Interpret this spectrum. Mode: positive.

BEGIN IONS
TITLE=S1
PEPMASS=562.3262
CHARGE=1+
58.066 4 C3H8N+
60.082 10 C3H10N+
69.080 5
71.074 9
86.097 43 C5H12N+
104.107 95 C5H14NO+
148.896 4
194.837 3
357.723 4
402.098 4
562.326 100 precursor
END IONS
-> Likely the lipid LPC 18:0 (C26H54NO7P, [M+K]+). Another ion of the same compound would help confirm this. Eluted at 12.9 min.

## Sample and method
Source: Mus musculus domesticus
Acquired on: Q Exactive
Sample: material: serum
Dataset: R 01.05 Mice fed with prebiotics or antibiotics IIN
